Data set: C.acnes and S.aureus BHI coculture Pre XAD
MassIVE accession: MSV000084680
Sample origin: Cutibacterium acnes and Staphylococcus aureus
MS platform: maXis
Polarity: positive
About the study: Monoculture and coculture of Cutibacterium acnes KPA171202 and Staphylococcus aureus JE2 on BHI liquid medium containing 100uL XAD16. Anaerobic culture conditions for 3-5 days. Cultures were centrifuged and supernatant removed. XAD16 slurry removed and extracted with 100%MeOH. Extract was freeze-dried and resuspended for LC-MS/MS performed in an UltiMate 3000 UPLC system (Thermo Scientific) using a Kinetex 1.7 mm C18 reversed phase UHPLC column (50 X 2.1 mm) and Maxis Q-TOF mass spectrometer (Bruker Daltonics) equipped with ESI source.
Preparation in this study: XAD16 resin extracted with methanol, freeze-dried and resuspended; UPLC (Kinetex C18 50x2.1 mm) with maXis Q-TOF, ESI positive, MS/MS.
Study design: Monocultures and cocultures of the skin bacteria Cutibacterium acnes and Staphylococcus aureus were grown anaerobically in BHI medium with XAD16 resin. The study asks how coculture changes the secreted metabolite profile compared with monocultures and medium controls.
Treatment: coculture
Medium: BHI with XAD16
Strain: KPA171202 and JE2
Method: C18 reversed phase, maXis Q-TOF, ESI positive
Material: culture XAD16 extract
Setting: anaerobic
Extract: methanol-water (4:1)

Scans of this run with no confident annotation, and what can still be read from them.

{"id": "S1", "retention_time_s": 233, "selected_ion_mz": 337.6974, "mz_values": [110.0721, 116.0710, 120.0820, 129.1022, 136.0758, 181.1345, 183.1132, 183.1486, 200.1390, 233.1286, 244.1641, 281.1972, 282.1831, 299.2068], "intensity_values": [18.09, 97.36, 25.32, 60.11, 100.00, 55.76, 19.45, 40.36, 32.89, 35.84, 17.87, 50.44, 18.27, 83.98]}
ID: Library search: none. No formula scored well. Low-mass fragments fit 136.0758 C8H10NO+, 129.1022 C6H13N2O+, 116.0710 C5H10NO2+.

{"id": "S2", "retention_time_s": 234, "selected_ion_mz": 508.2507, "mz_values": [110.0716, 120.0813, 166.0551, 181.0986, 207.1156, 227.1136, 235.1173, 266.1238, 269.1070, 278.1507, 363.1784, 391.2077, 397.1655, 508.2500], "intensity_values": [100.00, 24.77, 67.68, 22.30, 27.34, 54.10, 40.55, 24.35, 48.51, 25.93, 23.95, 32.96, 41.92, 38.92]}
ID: C22H34N7O7+; most likely C22H33N7O7 as [M+H]+. No structure assigned. A better scan would help confirm this.
Ranked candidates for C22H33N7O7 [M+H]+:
  0.17 CCC(C)C(NC(=O)CNC(=O)C1CCC(=O)N1)C(=O)NC(Cc1cnc[nH]1)C(=O)NC(C)C(=O)O (in silico)
  0.83 something else
Peak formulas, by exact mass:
  110.0716 = C5H8N3+
  120.0813 = C8H10N+
  235.1173 = C10H19O6+
  269.1070 = C19H13N2+
  278.1507 = C14H20N3O3+
  363.1784 = C16H23N6O4+
  391.2077 = C18H27N6O4+
  508.2500 = precursor

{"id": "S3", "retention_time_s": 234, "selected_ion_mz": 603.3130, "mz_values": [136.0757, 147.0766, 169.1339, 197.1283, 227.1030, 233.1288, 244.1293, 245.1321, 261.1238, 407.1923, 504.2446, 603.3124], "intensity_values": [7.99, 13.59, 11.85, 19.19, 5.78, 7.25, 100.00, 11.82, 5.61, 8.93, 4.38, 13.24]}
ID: [M+H]+ of C29H42N6O8; probably CC(C)C(N)C(=O)N1CCCC1C(=O)NC(Cc1ccc(O)cc1)C(=O)N1CCCC1C(=O)NC(CCC(N)=O)C(=O)O or a near isomer. Class: Polypeptides.
Ranked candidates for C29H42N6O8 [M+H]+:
  0.78 CC(C)C(N)C(=O)N1CCCC1C(=O)NC(Cc1ccc(O)cc1)C(=O)N1CCCC1C(=O)NC(CCC(N)=O)C(=O)O
  0.22 something else
Peak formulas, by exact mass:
  136.0757 = C8H10NO+
  147.0766 = C5H11N2O3+
  169.1339 = C9H17N2O+
  197.1283 = C10H17N2O2+
  227.1030 = C10H15N2O4+
  233.1288 = C13H17N2O2+
  244.1293 = C10H18N3O4+
  261.1238 = C14H17N2O3+
  407.1923 = C19H27N4O6+
  504.2446 = C24H34N5O7+ (C5H9NO lost)
  603.3124 = precursor
